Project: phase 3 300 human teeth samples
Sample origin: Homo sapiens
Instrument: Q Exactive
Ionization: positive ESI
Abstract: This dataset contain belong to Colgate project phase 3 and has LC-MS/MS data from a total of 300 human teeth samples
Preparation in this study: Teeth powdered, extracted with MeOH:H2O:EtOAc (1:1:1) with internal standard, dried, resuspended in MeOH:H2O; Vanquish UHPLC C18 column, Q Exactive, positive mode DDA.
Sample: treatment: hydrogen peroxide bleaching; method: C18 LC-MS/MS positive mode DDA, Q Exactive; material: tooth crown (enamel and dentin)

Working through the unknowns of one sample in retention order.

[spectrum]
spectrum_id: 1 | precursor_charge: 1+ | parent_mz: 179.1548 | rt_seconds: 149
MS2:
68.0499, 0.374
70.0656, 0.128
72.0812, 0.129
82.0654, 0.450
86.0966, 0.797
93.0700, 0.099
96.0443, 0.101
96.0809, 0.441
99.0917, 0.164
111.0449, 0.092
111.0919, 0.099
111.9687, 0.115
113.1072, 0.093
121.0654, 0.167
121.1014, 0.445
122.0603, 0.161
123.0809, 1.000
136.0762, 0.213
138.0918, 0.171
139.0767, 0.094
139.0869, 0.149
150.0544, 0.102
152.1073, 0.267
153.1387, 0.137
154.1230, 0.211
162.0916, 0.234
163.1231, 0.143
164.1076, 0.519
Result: Ion formula C11H19N2+; adduct and structure open. This scan alone may not settle the call. Some main peaks are unassigned, so the spectrum may be mixed.

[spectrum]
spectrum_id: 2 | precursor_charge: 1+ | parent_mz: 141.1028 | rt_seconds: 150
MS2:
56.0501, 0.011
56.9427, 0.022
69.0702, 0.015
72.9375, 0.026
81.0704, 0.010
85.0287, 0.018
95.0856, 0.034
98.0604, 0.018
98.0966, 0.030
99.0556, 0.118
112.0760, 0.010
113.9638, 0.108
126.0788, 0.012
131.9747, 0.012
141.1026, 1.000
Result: C7H13N2O+; most likely C7H12N2O as [M+H]+. No structure assigned.

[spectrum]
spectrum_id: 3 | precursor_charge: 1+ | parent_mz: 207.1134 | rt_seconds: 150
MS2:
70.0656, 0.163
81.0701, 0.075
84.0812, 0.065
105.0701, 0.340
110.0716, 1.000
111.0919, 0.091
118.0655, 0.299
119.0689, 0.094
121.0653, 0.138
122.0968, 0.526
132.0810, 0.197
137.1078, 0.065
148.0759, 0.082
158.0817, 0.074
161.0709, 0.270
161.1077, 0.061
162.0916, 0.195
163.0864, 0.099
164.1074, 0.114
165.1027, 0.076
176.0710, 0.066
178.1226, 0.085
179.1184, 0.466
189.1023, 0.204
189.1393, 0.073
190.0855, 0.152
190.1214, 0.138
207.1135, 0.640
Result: C11H15N2O2+; most likely C11H14N2O2 as [M+H]+. No structure assigned. (p = 0.85).
Peaks:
- 70.0656: C4H8N+ (C7H7NO2 lost)
- 81.0701: C6H9+ (C5H6N2O2 lost)
- 84.0812: C5H10N+ (C6H5NO2 lost)
- 105.0701: C8H9+ (C3H6N2O2 lost)
- 111.0919: C6H11N2+ (C5H4O2 lost)
- 118.0655: C8H8N+ (C3H7NO2 lost)
- 121.0653: C8H9O+ (C3H6N2O lost)
- 122.0968: C8H12N+ (C3H3NO2 lost)
- 132.0810: C9H10N+ (C2H5NO2 lost)
- 137.1078: C8H13N2+ (C3H2O2 lost)
- 148.0759: C9H10NO+ (C2H5NO lost)
- 161.0709: C9H9N2O+ (C2H6O lost)
- 161.1077: C10H13N2+ (CH2O2 lost)
- 162.0916: C10H12NO+ (CH3NO lost)
- 163.0864: C9H11N2O+ (C2H4O lost)
- 164.1074: C10H14NO+ (HNCO lost)
- 165.1027: C9H13N2O+ (C2H2O lost)
- 176.0710: C10H10NO2+ (CH5N lost)
- 179.1184: C10H15N2O+ (CO lost)
- 189.1023: C11H13N2O+ (H2O lost)
- 207.1135: C11H15N2O2+ precursor

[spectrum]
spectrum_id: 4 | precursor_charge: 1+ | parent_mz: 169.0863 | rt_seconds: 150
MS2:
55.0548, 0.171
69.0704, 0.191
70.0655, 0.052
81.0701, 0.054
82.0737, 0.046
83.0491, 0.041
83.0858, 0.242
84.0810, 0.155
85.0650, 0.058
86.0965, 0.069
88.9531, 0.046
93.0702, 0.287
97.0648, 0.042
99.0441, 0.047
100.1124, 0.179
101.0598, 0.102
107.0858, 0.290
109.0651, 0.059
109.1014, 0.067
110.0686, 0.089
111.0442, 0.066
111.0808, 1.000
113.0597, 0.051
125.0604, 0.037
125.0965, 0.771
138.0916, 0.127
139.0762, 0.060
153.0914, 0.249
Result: Neutral losses: CO2 to 125.0965, C3H2O3 to 83.0858. Small ions: 139.0762 C8H11O2+, 125.0965 C8H13O+, 113.0597 C6H9O2+, 111.0808 C7H11O+, 111.0442 C6H7O2+, 109.1014 C8H13+, 109.0651 C7H9O+, 107.0858 C8H11+, 101.0598 C5H9O2+, 93.0702 C7H9+, 85.0650 C5H9O+, 83.0858 C6H11+, 81.0701 C6H9+, 69.0704 C5H9+, 55.0548 C4H7+. No formula scored well. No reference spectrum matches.

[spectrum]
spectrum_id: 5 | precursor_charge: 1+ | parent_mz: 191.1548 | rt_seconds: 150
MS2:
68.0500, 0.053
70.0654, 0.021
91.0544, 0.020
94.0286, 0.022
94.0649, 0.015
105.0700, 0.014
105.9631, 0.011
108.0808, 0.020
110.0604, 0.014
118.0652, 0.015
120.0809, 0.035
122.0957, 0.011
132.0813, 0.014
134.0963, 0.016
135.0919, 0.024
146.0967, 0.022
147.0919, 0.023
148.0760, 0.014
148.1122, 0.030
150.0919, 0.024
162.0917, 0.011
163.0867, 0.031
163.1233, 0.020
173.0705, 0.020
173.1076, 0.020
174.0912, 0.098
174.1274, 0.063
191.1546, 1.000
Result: Best ion formula, uncertain: C12H19N2+. (p = 0.72).
Peaks:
- 68.0500: C4H6N+ (C8H13N lost)
- 70.0654: C4H8N+ (C8H11N lost)
- 91.0544: C7H7+ (C5H12N2 lost)
- 94.0649: C6H8N+ (C6H11N lost)
- 105.0700: C8H9+ (C4H10N2 lost)
- 108.0808: C7H10N+ (C5H9N lost)
- 118.0652: C8H8N+ (C4H11N lost)
- 120.0809: C8H10N+ (C4H9N lost)
- 122.0957: C8H12N+ (C4H7N lost)
- 132.0813: C9H10N+ (C3H9N lost)
- 134.0963: C9H12N+ (C3H7N lost)
- 135.0919: C8H11N2+ (C4H8 lost)
- 146.0967: C10H12N+ (C2H7N lost)
- 147.0919: C9H11N2+ (C3H8 lost)
- 148.1122: C10H14N+ (C2H5N lost)
- 163.1233: C10H15N2+ (C2H4 lost)
- 174.1274: C12H16N+ (NH3 lost)
- 191.1546: C12H19N2+ precursor

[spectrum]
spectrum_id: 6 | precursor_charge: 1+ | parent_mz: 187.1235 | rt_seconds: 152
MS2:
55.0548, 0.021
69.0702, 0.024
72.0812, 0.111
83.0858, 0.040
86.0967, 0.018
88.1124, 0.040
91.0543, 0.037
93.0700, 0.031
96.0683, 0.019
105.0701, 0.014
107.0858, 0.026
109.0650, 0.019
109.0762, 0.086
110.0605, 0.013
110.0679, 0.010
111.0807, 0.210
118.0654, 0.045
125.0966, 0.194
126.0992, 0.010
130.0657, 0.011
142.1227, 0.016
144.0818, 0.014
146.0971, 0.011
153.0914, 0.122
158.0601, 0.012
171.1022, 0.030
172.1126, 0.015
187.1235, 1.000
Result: Best ion formula, uncertain: C12H15N2+. The call may need more than this one scan.

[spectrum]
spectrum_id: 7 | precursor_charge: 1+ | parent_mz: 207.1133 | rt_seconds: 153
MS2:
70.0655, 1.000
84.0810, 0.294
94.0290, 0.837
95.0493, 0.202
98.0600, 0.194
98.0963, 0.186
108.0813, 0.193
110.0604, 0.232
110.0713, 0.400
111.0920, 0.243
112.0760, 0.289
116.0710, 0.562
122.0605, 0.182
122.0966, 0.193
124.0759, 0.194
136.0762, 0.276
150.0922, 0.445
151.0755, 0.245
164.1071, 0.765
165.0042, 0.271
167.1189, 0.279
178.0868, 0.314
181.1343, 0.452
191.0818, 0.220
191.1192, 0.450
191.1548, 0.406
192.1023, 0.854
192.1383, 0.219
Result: Best ion formula, uncertain: C11H15N2O2+. (p = 0.54).
Peaks:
- 70.0655: C4H8N+ (C7H7NO2 lost)
- 84.0810: C5H10N+ (C6H5NO2 lost)
- 94.0290: C5H4NO+ (C6H11NO lost)
- 95.0493: C6H7O+ (C5H8N2O lost)
- 98.0600: C5H8NO+ (C6H7NO lost)
- 98.0963: C6H12N+ (C5H3NO2 lost)
- 108.0813: C7H10N+ (C4H5NO2 lost)
- 110.0604: C6H8NO+ (C5H7NO lost)
- 111.0920: C6H11N2+ (C5H4O2 lost)
- 112.0760: C6H10NO+ (C5H5NO lost)
- 116.0710: C5H10NO2+ (C6H5N lost)
- 122.0605: C7H8NO+ (C4H7NO lost)
- 122.0966: C8H12N+ (C3H3NO2 lost)
- 124.0759: C7H10NO+ (C4H5NO lost)
- 136.0762: C8H10NO+ (C3H5NO lost)
- 150.0922: C9H12NO+ (C2H3NO lost)
- 151.0755: C9H11O2+ (C2H4N2 lost)
- 164.1071: C10H14NO+ (HNCO lost)
- 178.0868: C10H12NO2+ (CH3N lost)
- 191.0818: C10H11N2O2+ (CH4 lost)

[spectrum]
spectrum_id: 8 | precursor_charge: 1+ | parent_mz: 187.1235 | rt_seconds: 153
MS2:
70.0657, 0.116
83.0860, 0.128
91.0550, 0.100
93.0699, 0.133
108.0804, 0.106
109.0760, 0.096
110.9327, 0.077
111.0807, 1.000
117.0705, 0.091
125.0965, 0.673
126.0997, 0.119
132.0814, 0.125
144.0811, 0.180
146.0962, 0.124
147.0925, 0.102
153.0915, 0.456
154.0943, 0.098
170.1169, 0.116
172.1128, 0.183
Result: Small ions: 172.1128 C12H14N+, 147.0925 C9H11N2+, 146.0962 C10H12N+, 144.0811 C10H10N+, 132.0814 C9H10N+, 117.0705 C9H9+, 109.0760 C6H9N2+, 93.0699 C7H9+, 91.0550 C7H7+, 83.0860 C6H11+. No formula scored well. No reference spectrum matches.

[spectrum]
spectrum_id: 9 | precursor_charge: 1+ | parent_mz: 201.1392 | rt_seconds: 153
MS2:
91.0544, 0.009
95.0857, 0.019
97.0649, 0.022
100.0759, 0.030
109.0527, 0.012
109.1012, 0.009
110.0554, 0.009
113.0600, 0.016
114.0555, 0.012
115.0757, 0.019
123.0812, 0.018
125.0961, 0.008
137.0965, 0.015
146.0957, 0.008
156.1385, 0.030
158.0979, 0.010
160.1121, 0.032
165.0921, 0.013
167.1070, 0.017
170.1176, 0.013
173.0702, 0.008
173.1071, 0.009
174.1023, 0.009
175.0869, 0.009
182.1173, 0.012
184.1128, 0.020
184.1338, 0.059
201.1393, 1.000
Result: Best ion formula, uncertain: C13H17N2+. This scan alone may not settle the call.

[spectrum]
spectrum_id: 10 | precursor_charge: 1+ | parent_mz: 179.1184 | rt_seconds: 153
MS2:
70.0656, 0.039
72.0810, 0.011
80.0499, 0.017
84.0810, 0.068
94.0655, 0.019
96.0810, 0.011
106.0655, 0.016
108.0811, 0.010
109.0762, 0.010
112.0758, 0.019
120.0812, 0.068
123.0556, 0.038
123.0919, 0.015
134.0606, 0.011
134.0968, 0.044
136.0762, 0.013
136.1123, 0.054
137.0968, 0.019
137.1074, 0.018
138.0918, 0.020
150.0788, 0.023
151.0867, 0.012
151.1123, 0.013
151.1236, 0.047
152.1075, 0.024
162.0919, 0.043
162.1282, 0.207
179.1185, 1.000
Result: Ion formula C10H15N2O+; adduct and structure open. (p = 0.98).
Peaks:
- 70.0656: C4H8N+ (C6H7NO lost)
- 72.0810: C4H10N+ (C6H5NO lost)
- 80.0499: C5H6N+ (C5H9NO lost)
- 84.0810: C5H10N+ (C5H5NO lost)
- 94.0655: C6H8N+ (C4H7NO lost)
- 96.0810: C6H10N+ (C4H5NO lost)
- 106.0655: C7H8N+ (C3H7NO lost)
- 108.0811: C7H10N+ (C3H5NO lost)
- 109.0762: C6H9N2+ (C4H6O lost)
- 112.0758: C6H10NO+ (C4H5N lost)
- 120.0812: C8H10N+ (C2H5NO lost)
- 123.0556: C6H7N2O+ (C4H8 lost)
- 123.0919: C7H11N2+ (C3H4O lost)
- 134.0606: C8H8NO+ (C2H7N lost)
- 134.0968: C9H12N+ (CH3NO lost)
- 136.0762: C8H10NO+ (C2H5N lost)
- 136.1123: C9H14N+ (HNCO lost)
- 137.0968: C9H13O+ (CH2N2 lost)
- 137.1074: C8H13N2+ (C2H2O lost)
- 138.0918: C8H12NO+ (C2H3N lost)
- 150.0788: C8H10N2O+•
- 151.0867: C8H11N2O+ (C2H4 lost)
- 151.1236: C9H15N2+ (CO lost)
- 152.1075: C9H14NO+ (HCN lost)
- 162.0919: C10H12NO+ (NH3 lost)
- 179.1185: C10H15N2O+ precursor

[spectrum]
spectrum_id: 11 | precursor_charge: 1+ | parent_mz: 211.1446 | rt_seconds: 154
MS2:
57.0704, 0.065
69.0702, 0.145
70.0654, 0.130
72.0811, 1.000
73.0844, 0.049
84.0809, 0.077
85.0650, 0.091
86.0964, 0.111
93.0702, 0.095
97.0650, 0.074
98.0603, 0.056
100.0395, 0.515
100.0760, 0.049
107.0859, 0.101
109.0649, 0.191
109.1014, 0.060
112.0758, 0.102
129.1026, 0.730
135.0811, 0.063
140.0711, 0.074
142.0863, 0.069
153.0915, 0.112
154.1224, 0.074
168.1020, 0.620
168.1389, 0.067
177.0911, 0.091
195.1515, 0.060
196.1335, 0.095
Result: C11H19N2O2+; most likely C11H18N2O2 as [M+H]+. No structure assigned. (p = 0.78).
Peaks:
- 57.0704: C4H9+ (C7H10N2O2 lost)
- 69.0702: C5H9+ (C6H10N2O2 lost)
- 70.0654: C4H8N+ (C7H11NO2 lost)
- 72.0811: C4H10N+ (C7H9NO2 lost)
- 84.0809: C5H10N+ (C6H9NO2 lost)
- 85.0650: C5H9O+ (C6H10N2O lost)
- 86.0964: C5H12N+ (C6H7NO2 lost)
- 93.0702: C7H9+ (C4H10N2O2 lost)
- 97.0650: C6H9O+ (C5H10N2O lost)
- 98.0603: C5H8NO+ (C6H11NO lost)
- 100.0395: C4H6NO2+ (C7H13N lost)
- 100.0760: C5H10NO+ (C6H9NO lost)
- 107.0859: C8H11+ (C3H8N2O2 lost)
- 109.0649: C7H9O+ (C4H10N2O lost)
- 109.1014: C8H13+ (C3H6N2O2 lost)
- 112.0758: C6H10NO+ (C5H9NO lost)
- 129.1026: C6H13N2O+ (C5H6O lost)
- 135.0811: C9H11O+ (C2H8N2O lost)
- 140.0711: C7H10NO2+ (C4H9N lost)
- 142.0863: C7H12NO2+ (C4H7N lost)
- 153.0915: C9H13O2+ (C2H6N2 lost)
- 154.1224: C9H16NO+ (C2H3NO lost)
- 168.1020: C9H14NO2+ (C2H5N lost)
- 168.1389: C10H18NO+ (HNCO lost)

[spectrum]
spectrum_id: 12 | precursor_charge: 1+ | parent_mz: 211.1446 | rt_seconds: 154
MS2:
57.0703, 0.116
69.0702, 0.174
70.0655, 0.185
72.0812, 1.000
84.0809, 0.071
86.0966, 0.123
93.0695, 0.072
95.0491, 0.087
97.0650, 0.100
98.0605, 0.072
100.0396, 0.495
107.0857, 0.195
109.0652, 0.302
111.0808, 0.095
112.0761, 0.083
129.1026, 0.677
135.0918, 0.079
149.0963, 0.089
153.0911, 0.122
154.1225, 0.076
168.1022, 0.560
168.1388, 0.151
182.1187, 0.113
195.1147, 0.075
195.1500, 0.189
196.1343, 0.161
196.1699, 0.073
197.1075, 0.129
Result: C11H19N2O2+; most likely C11H18N2O2 as [M+H]+. No structure assigned. (p = 0.77).
Peaks:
- 57.0703: C4H9+ (C7H10N2O2 lost)
- 69.0702: C5H9+ (C6H10N2O2 lost)
- 70.0655: C4H8N+ (C7H11NO2 lost)
- 72.0812: C4H10N+ (C7H9NO2 lost)
- 84.0809: C5H10N+ (C6H9NO2 lost)
- 86.0966: C5H12N+ (C6H7NO2 lost)
- 93.0695: C7H9+ (C4H10N2O2 lost)
- 95.0491: C6H7O+ (C5H12N2O lost)
- 97.0650: C6H9O+ (C5H10N2O lost)
- 98.0605: C5H8NO+ (C6H11NO lost)
- 100.0396: C4H6NO2+ (C7H13N lost)
- 107.0857: C8H11+ (C3H8N2O2 lost)
- 109.0652: C7H9O+ (C4H10N2O lost)
- 111.0808: C7H11O+ (C4H8N2O lost)
- 112.0761: C6H10NO+ (C5H9NO lost)
- 129.1026: C6H13N2O+ (C5H6O lost)
- 135.0918: C8H11N2+ (C3H8O2 lost)
- 149.0963: C10H13O+ (CH6N2O lost)
- 153.0911: C9H13O2+ (C2H6N2 lost)
- 154.1225: C9H16NO+ (C2H3NO lost)
- 168.1022: C9H14NO2+ (C2H5N lost)
- 168.1388: C10H18NO+ (HNCO lost)
- 182.1187: C10H16NO2+ (CH3N lost)

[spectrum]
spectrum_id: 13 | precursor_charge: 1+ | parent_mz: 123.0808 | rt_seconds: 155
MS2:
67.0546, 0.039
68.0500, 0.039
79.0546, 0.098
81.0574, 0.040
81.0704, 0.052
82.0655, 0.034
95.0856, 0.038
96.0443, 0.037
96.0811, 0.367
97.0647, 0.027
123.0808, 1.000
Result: C8H11O+; most likely C8H10O as [M+H]+. No structure assigned.

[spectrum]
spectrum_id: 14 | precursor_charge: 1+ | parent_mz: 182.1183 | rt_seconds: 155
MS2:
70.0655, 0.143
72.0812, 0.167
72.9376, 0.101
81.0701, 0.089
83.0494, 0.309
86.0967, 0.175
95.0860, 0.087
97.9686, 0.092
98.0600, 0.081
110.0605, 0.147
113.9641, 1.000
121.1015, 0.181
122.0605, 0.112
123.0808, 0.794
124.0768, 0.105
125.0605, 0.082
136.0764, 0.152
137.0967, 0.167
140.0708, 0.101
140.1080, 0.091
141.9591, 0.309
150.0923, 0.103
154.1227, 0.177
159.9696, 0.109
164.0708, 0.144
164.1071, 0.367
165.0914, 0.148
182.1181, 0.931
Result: C10H16NO2+; most likely C10H15NO2 as [M+H]+. No structure assigned. (p = 0.86).
Peaks:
- 70.0655: C4H8N+ (C6H8O2 lost)
- 72.0812: C4H10N+ (C6H6O2 lost)
- 81.0701: C6H9+ (C4H7NO2 lost)
- 83.0494: C5H7O+ (C5H9NO lost)
- 86.0967: C5H12N+ (C5H4O2 lost)
- 95.0860: C7H11+ (C3H5NO2 lost)
- 98.0600: C5H8NO+ (C5H8O lost)
- 110.0605: C6H8NO+ (C4H8O lost)
- 121.1015: C9H13+ (CH3NO2 lost)
- 122.0605: C7H8NO+ (C3H8O lost)
- 123.0808: C8H11O+ (C2H5NO lost)
- 124.0768: C7H10NO+ (C3H6O lost)
- 125.0605: C7H9O2+ (C3H7N lost)
- 136.0764: C8H10NO+ (C2H6O lost)
- 137.0967: C9H13O+ (CH3NO lost)
- 140.0708: C7H10NO2+ (C3H6 lost)
- 140.1080: C8H14NO+ (C2H2O lost)
- 150.0923: C9H12NO+ (CH4O lost)
- 154.1227: C9H16NO+ (CO lost)
- 164.1071: C10H14NO+ (H2O lost)
- 165.0914: C10H13O2+ (NH3 lost)
- 182.1181: C10H16NO2+ precursor

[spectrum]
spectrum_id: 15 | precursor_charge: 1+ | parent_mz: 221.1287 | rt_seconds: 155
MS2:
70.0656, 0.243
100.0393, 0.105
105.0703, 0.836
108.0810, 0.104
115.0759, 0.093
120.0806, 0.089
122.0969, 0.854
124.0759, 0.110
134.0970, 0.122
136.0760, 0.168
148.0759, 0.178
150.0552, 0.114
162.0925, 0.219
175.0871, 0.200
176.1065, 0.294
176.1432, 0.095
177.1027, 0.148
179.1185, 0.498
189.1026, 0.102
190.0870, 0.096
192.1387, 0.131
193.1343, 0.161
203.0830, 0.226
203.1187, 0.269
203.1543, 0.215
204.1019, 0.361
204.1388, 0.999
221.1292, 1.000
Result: C12H17N2O2+; most likely C12H16N2O2 as [M+H]+. No structure assigned. (p = 0.98).
Peaks:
- 70.0656: C4H8N+ (C8H9NO2 lost)
- 100.0393: C4H6NO2+ (C8H11N lost)
- 105.0703: C8H9+ (C4H8N2O2 lost)
- 108.0810: C7H10N+ (C5H7NO2 lost)
- 115.0759: C6H11O2+ (C6H6N2 lost)
- 120.0806: C8H10N+ (C4H7NO2 lost)
- 122.0969: C8H12N+ (C4H5NO2 lost)
- 124.0759: C7H10NO+ (C5H7NO lost)
- 134.0970: C9H12N+ (C3H5NO2 lost)
- 136.0760: C8H10NO+ (C4H7NO lost)
- 148.0759: C9H10NO+ (C3H7NO lost)
- 150.0552: C8H8NO2+ (C4H9N lost)
- 162.0925: C10H12NO+ (C2H5NO lost)
- 175.0871: C10H11N2O+ (C2H6O lost)
- 176.1065: C11H14NO+ (CH3NO lost)
- 177.1027: C10H13N2O+ (C2H4O lost)
- 179.1185: C10H15N2O+ (C2H2O lost)
- 189.1026: C11H13N2O+ (CH4O lost)
- 190.0870: C11H12NO2+ (CH5N lost)
- 193.1343: C11H17N2O+ (CO lost)
- 203.1187: C12H15N2O+ (H2O lost)
- 204.1019: C12H14NO2+ (NH3 lost)
- 221.1292: C12H17N2O2+ precursor

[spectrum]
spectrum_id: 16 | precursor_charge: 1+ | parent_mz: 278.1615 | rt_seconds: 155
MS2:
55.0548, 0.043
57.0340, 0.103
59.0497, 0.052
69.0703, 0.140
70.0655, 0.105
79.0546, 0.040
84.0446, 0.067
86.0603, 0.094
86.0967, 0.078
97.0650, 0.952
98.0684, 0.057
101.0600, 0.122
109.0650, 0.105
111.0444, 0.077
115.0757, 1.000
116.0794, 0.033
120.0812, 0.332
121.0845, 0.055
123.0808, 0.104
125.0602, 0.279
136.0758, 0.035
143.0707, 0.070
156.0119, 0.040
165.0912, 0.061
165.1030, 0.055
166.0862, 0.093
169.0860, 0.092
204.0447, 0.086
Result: Best ion formula, uncertain: C12H24NO6+. This scan alone may not settle the call. (p = 0.65).
Peaks:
- 55.0548: C4H7+
- 57.0340: C3H5O+
- 59.0497: C3H7O+
- 69.0703: C5H9+
- 79.0546: C6H7+ (C6H17NO6 lost)
- 97.0650: C6H9O+ (C6H15NO5 lost)
- 101.0600: C5H9O2+ (C7H15NO4 lost)
- 109.0650: C7H9O+ (C5H15NO5 lost)
- 111.0444: C6H7O2+ (C6H17NO4 lost)
- 115.0757: C6H11O2+ (C6H13NO4 lost)
- 123.0808: C8H11O+ (C4H13NO5 lost)
- 125.0602: C7H9O2+ (C5H15NO4 lost)
- 143.0707: C7H11O3+ (C5H13NO3 lost)
- 165.0912: C10H13O2+ (C2H11NO4 lost)
- 166.0862: C9H12NO2+ (C3H12O4 lost)
- 169.0860: C9H13O3+ (C3H11NO3 lost)

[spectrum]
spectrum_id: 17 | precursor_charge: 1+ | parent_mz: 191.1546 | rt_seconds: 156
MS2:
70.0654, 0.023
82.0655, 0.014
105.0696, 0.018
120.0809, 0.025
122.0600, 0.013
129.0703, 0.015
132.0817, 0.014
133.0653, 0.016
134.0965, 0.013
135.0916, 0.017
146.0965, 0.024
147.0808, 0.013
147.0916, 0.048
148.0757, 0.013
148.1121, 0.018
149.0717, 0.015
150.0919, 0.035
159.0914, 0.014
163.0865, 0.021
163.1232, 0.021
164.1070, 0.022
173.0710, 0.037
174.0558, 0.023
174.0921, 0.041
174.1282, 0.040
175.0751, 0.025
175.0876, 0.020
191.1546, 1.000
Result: Best ion formula, uncertain: C12H19N2+. This scan alone may not settle the call.

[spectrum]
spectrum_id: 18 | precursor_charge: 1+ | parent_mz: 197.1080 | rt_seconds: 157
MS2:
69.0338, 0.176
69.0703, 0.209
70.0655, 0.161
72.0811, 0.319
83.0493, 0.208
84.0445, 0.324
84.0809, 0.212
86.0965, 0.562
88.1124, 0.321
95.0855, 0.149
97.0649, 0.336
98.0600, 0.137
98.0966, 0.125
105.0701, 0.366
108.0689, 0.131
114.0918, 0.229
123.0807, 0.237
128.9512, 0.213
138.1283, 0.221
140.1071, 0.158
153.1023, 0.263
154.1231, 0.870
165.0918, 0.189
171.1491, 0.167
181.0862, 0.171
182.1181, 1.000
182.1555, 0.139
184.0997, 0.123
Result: Small ions: 105.0701 C8H9+, 95.0855 C7H11+, 72.0811 C4H10N+, 69.0703 C5H9+. No formula scored well. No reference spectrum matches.

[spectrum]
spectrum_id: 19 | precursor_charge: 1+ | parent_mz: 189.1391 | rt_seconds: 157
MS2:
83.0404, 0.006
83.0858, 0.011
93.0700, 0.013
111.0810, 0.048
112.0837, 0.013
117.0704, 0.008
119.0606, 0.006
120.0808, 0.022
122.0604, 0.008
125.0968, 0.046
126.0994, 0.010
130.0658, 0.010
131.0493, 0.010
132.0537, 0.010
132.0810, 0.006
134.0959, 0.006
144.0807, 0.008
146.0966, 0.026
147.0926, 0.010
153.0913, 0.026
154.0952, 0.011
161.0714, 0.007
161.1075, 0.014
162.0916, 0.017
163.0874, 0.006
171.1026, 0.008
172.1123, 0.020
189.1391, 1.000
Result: Best ion formula, uncertain: C12H17N2+. This scan alone may not settle the call.
